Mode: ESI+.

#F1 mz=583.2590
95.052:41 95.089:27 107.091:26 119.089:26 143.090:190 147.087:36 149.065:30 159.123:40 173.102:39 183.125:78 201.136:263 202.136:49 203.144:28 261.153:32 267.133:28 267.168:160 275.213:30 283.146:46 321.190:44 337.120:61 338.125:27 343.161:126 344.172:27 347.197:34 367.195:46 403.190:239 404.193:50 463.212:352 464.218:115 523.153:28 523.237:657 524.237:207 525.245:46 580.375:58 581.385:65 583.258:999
Best ion formula, uncertain: C33H35N4O6+. A better scan would help confirm this. (p = 0.80). RT = 5.1 min.
Assigned peaks: 147.087 C4H11N4O2+; 183.125 C8H15N4O+; 201.136 C8H17N4O2+; 202.136 C12H16N3+; 203.144 C14H19O+; 267.168 C9H23N4O5+; 275.213 C17H27N2O+; 283.146 C17H19N2O2+; 337.120 C19H17N2O4+; 343.161 C14H23N4O6+; 523.237 C31H31N4O4+ (C2H4O2 lost); 525.245 C32H33N2O5+ (CH2N2O lost); 583.258 C33H35N4O6+ (precursor)
Ranked candidates for C33H34N4O6 [M+H]+: C=CC1=C(C)C(=O)NC1=Cc1[nH]c(Cc2[nH]c3c(c2CCC(=O)O)C(C)C2=C(C=C)C(=O)NC2=C3)c(CCC(=O)O)c1C: 5%; C=Cc1c(C=C2NC(=O)C(CCC(=O)O)=C2C)[nH]c(C=c2[nH]c(=CC3=NC(=O)C(CCC(=O)O)=C3C)c(C)c2C=C)c1C: 5%; C=CC1=C(C)C(=Cc2[nH]c(C=C3NC(=O)C(CCC(=O)O)=C3C)c(C)c2C=C)N=C1C=C1NC(=O)C(CCC(=O)O)=C1C: 3%; none of these: 87%

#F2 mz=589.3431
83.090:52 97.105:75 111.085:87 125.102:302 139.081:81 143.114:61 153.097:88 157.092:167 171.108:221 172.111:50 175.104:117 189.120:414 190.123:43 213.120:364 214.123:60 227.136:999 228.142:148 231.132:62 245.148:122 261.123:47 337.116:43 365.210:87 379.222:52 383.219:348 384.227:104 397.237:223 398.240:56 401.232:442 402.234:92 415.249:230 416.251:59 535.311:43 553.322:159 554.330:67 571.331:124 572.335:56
Precursor loses H2O to 571.331, 2 H2O to 553.322. No formula scored well. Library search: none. RT = 5.6 min

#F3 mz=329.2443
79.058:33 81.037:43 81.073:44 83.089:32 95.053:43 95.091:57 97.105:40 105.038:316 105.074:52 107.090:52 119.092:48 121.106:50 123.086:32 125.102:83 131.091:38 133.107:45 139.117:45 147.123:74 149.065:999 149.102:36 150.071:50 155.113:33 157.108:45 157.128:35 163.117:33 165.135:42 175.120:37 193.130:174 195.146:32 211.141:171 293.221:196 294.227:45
Best ion formula, uncertain: C17H33N2O4+. This spectrum alone may not be enough to confirm it. Much of the strong signal is not assigned to this ion. RT = 5.0 min

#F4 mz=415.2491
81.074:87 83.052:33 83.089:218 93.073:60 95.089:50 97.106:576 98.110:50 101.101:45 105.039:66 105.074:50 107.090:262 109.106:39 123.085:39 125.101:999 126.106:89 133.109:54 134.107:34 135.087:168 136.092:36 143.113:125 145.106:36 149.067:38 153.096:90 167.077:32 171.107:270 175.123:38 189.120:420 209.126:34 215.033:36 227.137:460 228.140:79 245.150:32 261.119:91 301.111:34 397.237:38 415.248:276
Best ion formula, uncertain: C23H36NaO5+. Another ion of the same compound would help confirm this. Much of the strong signal is not assigned to this ion. RT = 4.9 min

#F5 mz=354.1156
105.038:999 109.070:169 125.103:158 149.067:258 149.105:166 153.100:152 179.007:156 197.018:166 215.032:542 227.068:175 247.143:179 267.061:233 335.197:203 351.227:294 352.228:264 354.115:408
Reads as metal adduct ion. A better scan would help confirm this. (p = 0.71). RT = 5.2 min

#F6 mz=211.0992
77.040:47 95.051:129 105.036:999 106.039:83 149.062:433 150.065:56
Best ion formula, uncertain: C11H15O4+. A better scan would help confirm this. Much of the strong signal is not assigned to this ion. RT = 4.0 min

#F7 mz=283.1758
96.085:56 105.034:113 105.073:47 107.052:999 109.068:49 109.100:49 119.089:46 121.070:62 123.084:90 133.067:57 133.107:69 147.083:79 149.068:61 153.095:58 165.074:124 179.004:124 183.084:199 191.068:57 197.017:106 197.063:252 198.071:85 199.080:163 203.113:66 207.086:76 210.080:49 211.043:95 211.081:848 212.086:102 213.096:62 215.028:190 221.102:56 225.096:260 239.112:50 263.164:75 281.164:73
Candidate ion formulas, none certain: C16H27O2S+ (score 0.21, explains 66%). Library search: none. RT = 4.1 min

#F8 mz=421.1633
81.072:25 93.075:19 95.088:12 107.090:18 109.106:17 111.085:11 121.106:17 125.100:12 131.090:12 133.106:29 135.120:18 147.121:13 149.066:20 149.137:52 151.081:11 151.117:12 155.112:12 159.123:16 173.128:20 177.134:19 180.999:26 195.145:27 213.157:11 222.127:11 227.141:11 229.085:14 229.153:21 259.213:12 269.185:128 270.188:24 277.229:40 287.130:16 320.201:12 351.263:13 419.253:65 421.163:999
Best ion formula, uncertain: C23H26NaO6+. Another ion of the same compound would help confirm this. RT = 4.5 min

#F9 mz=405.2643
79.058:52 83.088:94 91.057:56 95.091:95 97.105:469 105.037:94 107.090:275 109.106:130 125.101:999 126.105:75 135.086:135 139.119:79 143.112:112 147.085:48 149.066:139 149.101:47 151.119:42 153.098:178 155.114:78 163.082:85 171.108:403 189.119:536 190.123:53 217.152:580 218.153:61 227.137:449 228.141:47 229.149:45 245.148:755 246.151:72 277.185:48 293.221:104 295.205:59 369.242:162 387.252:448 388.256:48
Composition C24H37O5+; not identified further. A better scan would help confirm this. Much of the strong signal is not assigned to this ion. RT = 4.7 min

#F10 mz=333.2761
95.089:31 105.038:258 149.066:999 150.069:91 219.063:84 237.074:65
Best ion formula, uncertain: C20H38NaO2+. Another ion of the same compound would help confirm this. Much of the strong signal is not assigned to this ion. RT = 5.4 min

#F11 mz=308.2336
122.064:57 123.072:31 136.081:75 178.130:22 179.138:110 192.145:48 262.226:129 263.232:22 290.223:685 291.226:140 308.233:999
Precursor loses H2O to 290.223. Candidate ion formulas, none certain: C17H30N3O2+ (score 0.49, explains 23%). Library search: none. RT = 4.2 min

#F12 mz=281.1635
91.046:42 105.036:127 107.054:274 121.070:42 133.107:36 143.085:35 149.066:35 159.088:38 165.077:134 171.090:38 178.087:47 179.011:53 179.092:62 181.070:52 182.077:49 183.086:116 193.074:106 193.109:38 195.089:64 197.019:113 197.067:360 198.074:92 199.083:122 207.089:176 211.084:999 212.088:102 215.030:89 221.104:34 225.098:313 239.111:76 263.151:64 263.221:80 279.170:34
Best ion formula, uncertain: C18H21N2O+. Much of the strong signal is not assigned to this ion. RT = 4.1 min

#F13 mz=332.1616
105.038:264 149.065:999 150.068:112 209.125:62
Best ion formula, uncertain: C16H27ClNO4+. A better scan would help confirm this. Much of the strong signal is not assigned to this ion. RT = 4.3 min

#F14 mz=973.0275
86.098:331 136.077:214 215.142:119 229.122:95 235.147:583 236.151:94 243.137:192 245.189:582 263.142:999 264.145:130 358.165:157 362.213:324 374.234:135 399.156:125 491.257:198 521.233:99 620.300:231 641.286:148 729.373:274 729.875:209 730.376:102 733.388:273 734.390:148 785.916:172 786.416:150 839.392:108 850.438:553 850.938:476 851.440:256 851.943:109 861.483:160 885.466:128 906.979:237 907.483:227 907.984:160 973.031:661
Small ions: 86.098 C5H12N+. No formula scored well. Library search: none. RT = 3.9 min

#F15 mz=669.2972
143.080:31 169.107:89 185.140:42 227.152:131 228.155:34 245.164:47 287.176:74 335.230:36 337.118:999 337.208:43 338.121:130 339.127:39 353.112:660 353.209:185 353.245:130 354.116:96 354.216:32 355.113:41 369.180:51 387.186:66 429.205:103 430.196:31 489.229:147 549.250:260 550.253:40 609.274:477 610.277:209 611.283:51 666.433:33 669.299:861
Precursor loses C2H4O2 to 609.274, C6H12O6 to 489.229. No formula scored well. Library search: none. RT = 5.3 min

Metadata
Organism: Homo sapiens
Instrument: maXis
Preparation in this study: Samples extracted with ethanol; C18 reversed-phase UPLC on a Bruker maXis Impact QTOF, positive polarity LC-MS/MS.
Clinical group: healthy late preterm infant
Material: oral cavity swab
Method: C18 RP-UPLC maXis Impact positive mode
